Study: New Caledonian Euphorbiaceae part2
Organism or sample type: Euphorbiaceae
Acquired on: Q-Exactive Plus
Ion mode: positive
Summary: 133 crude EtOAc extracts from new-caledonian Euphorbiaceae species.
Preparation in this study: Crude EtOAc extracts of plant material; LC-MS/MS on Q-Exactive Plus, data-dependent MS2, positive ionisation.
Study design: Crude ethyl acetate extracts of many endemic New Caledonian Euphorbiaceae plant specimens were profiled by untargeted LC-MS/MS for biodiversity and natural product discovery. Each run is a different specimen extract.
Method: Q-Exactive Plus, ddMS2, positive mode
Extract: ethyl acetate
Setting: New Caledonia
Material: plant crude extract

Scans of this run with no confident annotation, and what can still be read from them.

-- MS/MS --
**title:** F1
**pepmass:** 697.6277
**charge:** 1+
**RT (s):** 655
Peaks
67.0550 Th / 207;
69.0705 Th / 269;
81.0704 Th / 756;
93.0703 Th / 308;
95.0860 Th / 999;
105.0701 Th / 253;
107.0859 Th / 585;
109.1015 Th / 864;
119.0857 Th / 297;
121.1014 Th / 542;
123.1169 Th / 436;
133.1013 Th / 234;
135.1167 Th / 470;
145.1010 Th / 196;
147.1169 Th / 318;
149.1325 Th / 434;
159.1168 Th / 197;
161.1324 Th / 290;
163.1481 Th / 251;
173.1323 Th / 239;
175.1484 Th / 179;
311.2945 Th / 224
Small ions: 173.1323 C13H17+, 163.1481 C12H19+, 161.1324 C12H17+, 159.1168 C12H15+, 149.1325 C11H17+, 147.1169 C11H15+, 145.1010 C11H13+, 135.1167 C10H15+, 133.1013 C10H13+, 123.1169 C9H15+, 119.0857 C9H11+, 109.1015 C8H13+, 107.0859 C8H11+, 105.0701 C8H9+, 95.0860 C7H11+, 93.0703 C7H9+, 81.0704 C6H9+, 69.0705 C5H9+, 67.0550 C5H7+.

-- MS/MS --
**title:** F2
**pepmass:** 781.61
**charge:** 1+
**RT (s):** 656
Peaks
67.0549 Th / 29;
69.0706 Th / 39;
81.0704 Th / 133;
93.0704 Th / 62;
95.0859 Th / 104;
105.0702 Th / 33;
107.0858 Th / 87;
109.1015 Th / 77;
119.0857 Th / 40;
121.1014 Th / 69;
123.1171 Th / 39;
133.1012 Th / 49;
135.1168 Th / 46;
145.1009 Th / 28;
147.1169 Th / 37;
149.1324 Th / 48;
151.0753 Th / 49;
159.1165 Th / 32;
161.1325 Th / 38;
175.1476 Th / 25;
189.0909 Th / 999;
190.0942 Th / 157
Small ions: 109.1015 C8H13+, 107.0858 C8H11+, 95.0859 C7H11+, 93.0704 C7H9+, 81.0704 C6H9+.

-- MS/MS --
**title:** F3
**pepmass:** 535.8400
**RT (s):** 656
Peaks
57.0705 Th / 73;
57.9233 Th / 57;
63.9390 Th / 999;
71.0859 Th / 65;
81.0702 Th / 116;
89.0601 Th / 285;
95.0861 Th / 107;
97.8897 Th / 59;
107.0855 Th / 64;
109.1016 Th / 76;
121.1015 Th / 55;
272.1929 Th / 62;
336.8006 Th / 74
Reads as inorganic or metal-containing ion. A better scan would help confirm this. Estimated probability 0.78.

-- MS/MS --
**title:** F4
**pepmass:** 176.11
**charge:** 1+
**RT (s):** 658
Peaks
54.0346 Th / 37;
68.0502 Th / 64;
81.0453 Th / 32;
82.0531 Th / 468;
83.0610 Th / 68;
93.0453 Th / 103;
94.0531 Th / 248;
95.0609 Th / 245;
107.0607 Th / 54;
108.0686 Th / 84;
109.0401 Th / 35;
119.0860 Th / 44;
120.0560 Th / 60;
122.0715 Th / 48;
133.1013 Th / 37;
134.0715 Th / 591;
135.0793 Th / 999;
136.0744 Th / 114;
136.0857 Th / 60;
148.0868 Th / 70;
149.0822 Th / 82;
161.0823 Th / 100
No confident match or formula.

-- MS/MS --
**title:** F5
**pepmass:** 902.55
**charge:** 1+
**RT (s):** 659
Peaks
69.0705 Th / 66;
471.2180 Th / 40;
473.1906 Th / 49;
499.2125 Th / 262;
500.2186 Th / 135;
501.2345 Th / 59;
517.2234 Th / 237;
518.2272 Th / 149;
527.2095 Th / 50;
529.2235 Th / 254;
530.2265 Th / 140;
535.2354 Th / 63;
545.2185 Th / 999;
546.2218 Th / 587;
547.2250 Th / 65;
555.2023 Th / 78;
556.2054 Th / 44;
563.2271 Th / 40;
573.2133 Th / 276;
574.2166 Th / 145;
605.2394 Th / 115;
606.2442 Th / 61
C55H73N4O7+; most likely C55H72N4O7 as [M+H]+. No structure assigned. The selected precursor is its M+1 isotope peak. Estimated probability 0.83.

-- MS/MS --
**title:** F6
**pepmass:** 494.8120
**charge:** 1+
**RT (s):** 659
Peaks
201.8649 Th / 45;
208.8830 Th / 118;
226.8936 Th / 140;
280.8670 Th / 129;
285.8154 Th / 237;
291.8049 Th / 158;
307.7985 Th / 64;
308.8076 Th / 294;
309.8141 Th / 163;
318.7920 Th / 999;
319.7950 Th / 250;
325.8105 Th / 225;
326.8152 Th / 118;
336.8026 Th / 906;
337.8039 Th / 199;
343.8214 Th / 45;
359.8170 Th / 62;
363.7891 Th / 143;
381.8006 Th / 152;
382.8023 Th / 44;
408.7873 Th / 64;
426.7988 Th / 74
Reads as inorganic or metal-containing ion. Estimated probability 0.80.

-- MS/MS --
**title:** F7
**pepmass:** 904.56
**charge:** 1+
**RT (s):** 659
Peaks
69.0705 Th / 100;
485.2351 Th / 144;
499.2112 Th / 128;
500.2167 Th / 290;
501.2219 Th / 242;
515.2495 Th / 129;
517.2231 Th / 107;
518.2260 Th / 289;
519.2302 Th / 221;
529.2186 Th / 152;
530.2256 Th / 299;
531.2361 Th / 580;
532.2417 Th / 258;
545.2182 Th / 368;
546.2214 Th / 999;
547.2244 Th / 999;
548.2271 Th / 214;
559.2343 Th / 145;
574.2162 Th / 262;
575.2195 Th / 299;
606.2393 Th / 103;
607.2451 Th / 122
Small ions: 69.0705 C5H9+.

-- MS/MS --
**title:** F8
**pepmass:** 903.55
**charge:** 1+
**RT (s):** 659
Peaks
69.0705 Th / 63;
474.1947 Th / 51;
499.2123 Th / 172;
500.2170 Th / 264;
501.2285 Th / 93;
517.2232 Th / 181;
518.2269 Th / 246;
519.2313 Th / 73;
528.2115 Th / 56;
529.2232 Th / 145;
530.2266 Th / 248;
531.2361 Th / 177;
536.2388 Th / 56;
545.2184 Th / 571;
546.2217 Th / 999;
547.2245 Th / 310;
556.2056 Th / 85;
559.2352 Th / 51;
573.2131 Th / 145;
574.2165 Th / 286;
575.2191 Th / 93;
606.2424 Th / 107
Ion formula probably C55H73N4O7+. The selected precursor is its M+2 isotope peak.
